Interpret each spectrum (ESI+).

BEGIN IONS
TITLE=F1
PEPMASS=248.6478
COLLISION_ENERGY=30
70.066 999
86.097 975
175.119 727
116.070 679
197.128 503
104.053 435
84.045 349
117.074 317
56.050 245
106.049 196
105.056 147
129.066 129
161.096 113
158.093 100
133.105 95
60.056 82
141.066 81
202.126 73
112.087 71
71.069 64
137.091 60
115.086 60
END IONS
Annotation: Not annotated. The spectrum may be mixed. It comes off at 239 s.

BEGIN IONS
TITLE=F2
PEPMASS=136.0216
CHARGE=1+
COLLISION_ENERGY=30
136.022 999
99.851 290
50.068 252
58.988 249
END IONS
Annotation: Best ion formula, uncertain: C7H6NS+. It comes off at 222 s.

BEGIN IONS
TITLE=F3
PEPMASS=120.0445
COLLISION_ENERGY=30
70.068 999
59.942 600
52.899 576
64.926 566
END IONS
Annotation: Best ion formula, uncertain: C7H6NO+. Possibly formed in the source. Much of the strong signal is not assigned to this ion. It comes off at 247 s.

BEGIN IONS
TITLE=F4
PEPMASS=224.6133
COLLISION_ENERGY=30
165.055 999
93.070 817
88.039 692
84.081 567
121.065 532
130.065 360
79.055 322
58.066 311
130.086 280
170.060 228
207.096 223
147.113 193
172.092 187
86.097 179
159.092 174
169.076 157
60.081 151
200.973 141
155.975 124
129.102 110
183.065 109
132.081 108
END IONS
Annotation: Not annotated. The spectrum may be mixed. It comes off at 233 s.

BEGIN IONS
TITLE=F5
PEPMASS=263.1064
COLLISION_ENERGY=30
98.060 999 C5H8NO+
86.060 783 C4H8NO+
144.065 692 C6H10NO3+
56.050 629 C3H6N+
70.066 437 C4H8N+
86.097 402 C5H12N+
245.139 242
221.095 191 C8H17N2O3S+ (loss of C2H2O)
263.106 180 C10H19N2O4S+ (precursor)
217.100 164 C9H17N2O2S+ (loss of CH2O2)
84.045 129 C4H6NO+
245.095 127 C10H17N2O3S+ (loss of H2O)
199.134 121
120.048 113 C4H10NOS+
197.128 82 C10H17N2O2+ (loss of H2O2S)
175.089 82 C7H15N2OS+ (loss of C3H4O3)
132.102 79 C6H14NO2+
85.048 76
87.100 75
84.081 73 C5H10N+
88.039 58 C3H6NO2+
101.958 56
END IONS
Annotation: Tentatively 2-acetamido-4-(2-acetamidoethylsulfanyl)butanoic acid, CC(=O)NCCSCCC(NC(C)=O)C(=O)O (C10H18N2O4S, [M+H]+). (p = 0.64). It comes off at 237 s.
Candidates for C10H18N2O4S [M+H]+, with the chance of each: 2-acetamido-4-(2-acetamidoethylsulfanyl)butanoic acid, CC(=O)NCCSCCC(NC(C)=O)C(=O)O 64% | other 36%

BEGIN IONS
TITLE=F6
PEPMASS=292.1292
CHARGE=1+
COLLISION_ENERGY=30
159.092 999 C10H11N2+
275.103 634 C14H15N2O4+ (loss of NH3)
132.081 322 C9H10N+
130.065 269 C9H8N+
144.081 222 C10H10N+
170.060 163 C11H8NO+
292.129 96 C14H18N3O4+ (precursor)
116.034 50 C4H6NO3+
160.095 43
END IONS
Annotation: [M+H]+ of C14H17N3O4; probably Trp-Ser, NC(Cc1c[nH]c2ccccc12)C(=O)NC(CO)C(=O)O or a near isomer. Likely class: Carboxylic acids and derivatives. (p = 0.74). It comes off at 222 s.
Candidates for C14H17N3O4 [M+H]+, with the chance of each: Trp-Ser, NC(Cc1c[nH]c2ccccc12)C(=O)NC(CO)C(=O)O 74% | other 26%

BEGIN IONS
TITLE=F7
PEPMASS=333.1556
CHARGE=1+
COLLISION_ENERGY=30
159.092 999 C10H11N2+
170.060 558 C11H8NO+
333.156 556 C16H21N4O4+ (precursor)
130.065 535 C9H8N+
316.128 361 C16H18N3O4+ (loss of NH3)
299.102 247
130.050 238 C5H8NO3+
132.081 234 C9H10N+
84.045 193 C4H6NO+
147.076 140 C5H11N2O3+
86.096 122 C5H12N+
98.984 102
317.111 70
144.082 65
160.076 60 C10H10NO+
216.004 58
81.064 53
203.066 50
323.783 50
119.848 45
162.086 45
90.054 44 C3H8NO2+
END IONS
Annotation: [M+H]+ of C16H20N4O4; a weak lead is tryptophylglutamine, NC(=O)CCC(NC(=O)C(N)Cc1c[nH]c2ccccc12)C(=O)O or something close to it. (p = 0.53). It comes off at 225 s.
Candidates for C16H20N4O4 [M+H]+, with the chance of each: tryptophylglutamine, NC(=O)CCC(NC(=O)C(N)Cc1c[nH]c2ccccc12)C(=O)O 53% | Tryptophyl-Gamma-glutamate, NC(CCC(=O)NC(=O)C(N)Cc1c[nH]c2ccccc12)C(=O)O 3% | other 44%

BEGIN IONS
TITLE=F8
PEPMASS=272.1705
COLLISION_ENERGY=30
87.044 999 C4H7O2+
219.122 196 C10H19O5+ (loss of 2 H2O + NH3)
131.070 137 C6H11O3+
70.066 78
237.134 69 C10H21O6+ (loss of H2O + NH3)
116.071 64
272.172 43 C10H26NO7+ (precursor)
END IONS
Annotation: Likely formula C10H22O7 ([M+NH4]+, ion C10H26NO7+). (p = 0.82). It comes off at 246 s.

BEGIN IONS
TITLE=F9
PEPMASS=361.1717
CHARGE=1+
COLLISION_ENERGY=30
230.077 999 C8H12N3O5+
86.097 683 C5H12N+
87.056 353 C3H7N2O+
202.082 347 C7H12N3O4+
88.039 281 C3H6NO2+
132.102 266 C6H14NO2+
184.072 197 C7H10N3O3+
143.045 187 C5H7N2O3+
361.172 167 C14H25N4O7+ (precursor)
247.129 162 C10H19N2O5+
98.024 156 C4H4NO2+
185.056 153 C7H9N2O4+
298.140 140 C13H20N3O5+ (loss of CH5NO2)
70.029 134 C3H4NO+
166.086 118 C9H12NO2+
212.091 116 C10H14NO4+
327.118 114
167.045 112 C7H7N2O3+
344.147 102
213.052 87
268.029 84
277.731 77
END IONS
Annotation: Likely formula C14H24N4O7 ([M+H]+, ion C14H25N4O7+). Likely class: Polypeptides. (p = 0.97). It comes off at 210 s.
Candidates for C14H24N4O7 [M+H]+, with the chance of each: Asn-Asp-Ile, CCC(C)C(NC(=O)C(CC(=O)O)NC(=O)C(N)CC(N)=O)C(=O)O 30% | Asn-Asp-Leu, CC(C)CC(NC(=O)C(CC(=O)O)NC(=O)C(N)CC(N)=O)C(=O)O 3% | other 67%

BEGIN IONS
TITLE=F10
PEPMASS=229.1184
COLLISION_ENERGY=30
116.070 999 C5H10NO2+
86.096 683 C5H12N+
70.066 475 C4H8N+
141.102 211 C7H13N2O+ (loss of C3H4O3)
166.086 210 C9H12NO2+ (loss of CH5NO2)
69.070 147 C5H9+
110.024 96 C5H4NO2+
98.024 70 C4H4NO2+
212.092 66 C10H14NO4+ (loss of NH3)
187.107 48 C8H15N2O3+ (loss of C2H2O)
113.107 45 C6H13N2+
85.040 43 C3H5N2O+
END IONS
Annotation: Likely formula C10H16N2O4 ([M+H]+, ion C10H17N2O4+). Likely class: Carboxylic acids and derivatives. (p = 0.85) The spectrum may be mixed. It comes off at 178 s.
Candidates for C10H16N2O4 [M+H]+, with the chance of each: Pyroglutamylvaline, CC(C)C(NC(=O)C1CCC(=O)N1)C(=O)O 11% | Hydroxyprolyl-Proline, O=C(O)C1CCCN1C(=O)C1CC(O)CN1 3% | CC(C)C(N)C(=O)N1C(=O)CCC1C(=O)O 3% | other 83%

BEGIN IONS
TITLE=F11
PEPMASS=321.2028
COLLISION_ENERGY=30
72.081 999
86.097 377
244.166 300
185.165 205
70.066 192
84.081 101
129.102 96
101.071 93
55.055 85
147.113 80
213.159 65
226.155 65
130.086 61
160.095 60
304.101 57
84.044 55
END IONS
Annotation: Fragments with one fitting formula: 147.113 C6H15N2O2+, 130.086 C6H12NO2+, 101.071 C4H9N2O+, 86.097 C5H12N+, 84.081 C5H10N+, 84.044 C4H6NO+, 72.081 C4H10N+, 70.066 C4H8N+, 55.055 C4H7+. Possible markers: 86.097 (leucine or isoleucine immonium), 70.066 (proline immonium). It comes off at 250 s.

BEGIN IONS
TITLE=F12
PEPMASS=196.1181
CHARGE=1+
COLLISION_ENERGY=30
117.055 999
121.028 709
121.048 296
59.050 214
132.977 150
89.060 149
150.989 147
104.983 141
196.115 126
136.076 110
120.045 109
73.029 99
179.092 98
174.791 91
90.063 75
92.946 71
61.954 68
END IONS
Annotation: Best ion formula, uncertain: C7H18NO5+. The spectrum may be mixed. It comes off at 248 s.

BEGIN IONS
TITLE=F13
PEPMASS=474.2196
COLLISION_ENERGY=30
215.139 999 C10H19N2O3+
70.066 734 C4H8N+
173.056 65 C6H9N2O4+
456.209 64 C19H30N5O8+ (loss of H2O)
60.045 55 C2H6NO+
474.223 49 C19H32N5O9+ (precursor)
216.143 46
157.097 44 C7H13N2O2+
END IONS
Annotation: Best ion formula, uncertain: C19H32N5O9+. This ion alone may not settle the call. (p = 0.67). It comes off at 251 s.

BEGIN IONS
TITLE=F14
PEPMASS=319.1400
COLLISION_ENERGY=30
159.092 999 C10H11N2+
302.113 563 C15H16N3O4+ (loss of NH3)
170.060 479 C11H8NO+
132.081 189 C9H10N+
130.065 162 C9H8N+
319.139 149 C15H19N4O4+ (precursor)
86.096 125 C5H12N+
285.086 117
173.129 97
202.127 91
201.123 75
187.086 73 C11H11N2O+
87.055 59 C3H7N2O+
302.081 50
230.122 48
160.076 40 C10H10NO+
END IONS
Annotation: [M+H]+ of C15H18N4O4; probably Trp-Asn, NC(=O)CC(NC(=O)C(N)Cc1c[nH]c2ccccc12)C(=O)O or a near isomer. Likely class: Carboxylic acids and derivatives. (p = 0.76). It comes off at 200 s.
Candidates for C15H18N4O4 [M+H]+, with the chance of each: Trp-Asn, NC(=O)CC(NC(=O)C(N)Cc1c[nH]c2ccccc12)C(=O)O 76% | other 24%

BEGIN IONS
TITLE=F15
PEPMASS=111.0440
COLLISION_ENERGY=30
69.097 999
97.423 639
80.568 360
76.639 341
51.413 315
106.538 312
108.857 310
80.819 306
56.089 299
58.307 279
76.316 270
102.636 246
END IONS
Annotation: Best ion formula, uncertain: C6H7O2+. Possibly formed in the source. Much of the strong signal is not assigned to this ion. The spectrum may be mixed. It comes off at 232 s.

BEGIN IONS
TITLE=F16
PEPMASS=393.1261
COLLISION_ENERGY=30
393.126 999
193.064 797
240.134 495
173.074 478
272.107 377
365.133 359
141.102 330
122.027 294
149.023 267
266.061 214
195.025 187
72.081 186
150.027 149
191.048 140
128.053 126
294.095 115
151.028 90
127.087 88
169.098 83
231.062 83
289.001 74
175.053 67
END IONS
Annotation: Mass differences fit CO to 365.133. Fragments with one fitting formula: 127.087 C6H11N2O+, 72.081 C4H10N+. Ranked ion formulas (unconfirmed): C14H25N4O5S2+ (97% of fragment height). It comes off at 197 s.

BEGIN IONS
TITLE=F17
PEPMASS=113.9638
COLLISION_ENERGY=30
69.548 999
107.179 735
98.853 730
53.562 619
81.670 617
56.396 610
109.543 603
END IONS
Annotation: Likely inorganic or metal-containing ion. A better scan would help confirm this. (p = 0.78) The spectrum may be mixed. It comes off at 234 s.

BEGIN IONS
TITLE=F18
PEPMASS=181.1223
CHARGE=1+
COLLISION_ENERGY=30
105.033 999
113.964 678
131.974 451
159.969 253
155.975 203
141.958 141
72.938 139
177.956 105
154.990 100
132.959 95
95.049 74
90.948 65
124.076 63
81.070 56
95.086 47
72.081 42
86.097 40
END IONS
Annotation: Best ion formula, uncertain: C11H17O2+. This spectrum alone may not be enough to confirm it. Much of the strong signal is not assigned to this ion. The spectrum may be mixed. It comes off at 205 s.

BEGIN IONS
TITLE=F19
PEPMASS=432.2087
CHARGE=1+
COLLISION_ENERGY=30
86.097 999 C5H12N+
343.161 547 C14H23N4O6+ (loss of C3H7NO2)
230.077 436 C8H12N3O5+
202.082 216 C7H12N3O4+
185.056 160 C7H9N2O4+
87.055 142 C3H7N2O+
203.139 139 C9H19N2O3+
88.039 133 C3H6NO2+
184.072 127 C7H10N3O3+
201.124 85 C9H17N2O3+
98.024 79 C4H4NO2+
315.167 64 C13H23N4O5+
157.061 62 C6H9N2O3+
143.045 49 C5H7N2O3+
87.100 48
432.211 48 C17H30N5O8+ (precursor)
284.124 47 C12H18N3O5+
167.045 45 C7H7N2O3+
280.131 44
298.137 41
END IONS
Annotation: Best ion formula, uncertain: C17H30N5O8+. (p = 0.80). It comes off at 221 s.

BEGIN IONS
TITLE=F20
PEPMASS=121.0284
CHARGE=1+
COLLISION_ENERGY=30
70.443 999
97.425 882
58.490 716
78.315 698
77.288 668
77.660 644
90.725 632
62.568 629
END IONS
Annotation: Composition C7H5O2+; not identified further. Possibly formed in the source. Much of the strong signal is not assigned to this ion. The spectrum may be mixed. It comes off at 236 s.

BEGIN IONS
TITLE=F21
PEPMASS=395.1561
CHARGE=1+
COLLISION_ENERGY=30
235.108 999 C12H15N2O3+
133.061 871 C4H9N2O3+
120.081 639 C8H10N+
263.102 407 C13H15N2O4+
175.086 175 C10H11N2O+
88.039 161 C3H6NO2+
130.065 138 C9H8N+
87.055 136 C3H7N2O+
190.086 117 C11H12NO2+
172.075 74 C11H10NO+
217.098 73 C12H13N2O2+
395.155 63 C17H23N4O7+ (precursor)
264.103 44
59.050 43 C3H7O+
END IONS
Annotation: [M+H]+ of C17H22N4O7; probably Asp-Phe-Asn, NC(=O)CC(NC(=O)C(Cc1ccccc1)NC(=O)C(N)CC(=O)O)C(=O)O or a near isomer. Likely class: Polypeptides. (p = 0.74). It comes off at 205 s.
Candidates for C17H22N4O7 [M+H]+, with the chance of each: Asp-Phe-Asn, NC(=O)CC(NC(=O)C(Cc1ccccc1)NC(=O)C(N)CC(=O)O)C(=O)O 74% | other 26%

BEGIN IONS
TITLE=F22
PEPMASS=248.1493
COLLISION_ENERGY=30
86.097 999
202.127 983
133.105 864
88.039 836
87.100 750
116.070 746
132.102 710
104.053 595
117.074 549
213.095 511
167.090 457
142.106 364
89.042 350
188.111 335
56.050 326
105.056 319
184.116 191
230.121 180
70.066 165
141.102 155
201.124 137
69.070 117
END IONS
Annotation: Composition C11H22NO5+; not identified further. A better scan would help confirm this. Much of the strong signal is not assigned to this ion. The spectrum may be mixed. It comes off at 232 s.

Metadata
Instrument: Thermo Scientific Q Exactive Plus
MassIVE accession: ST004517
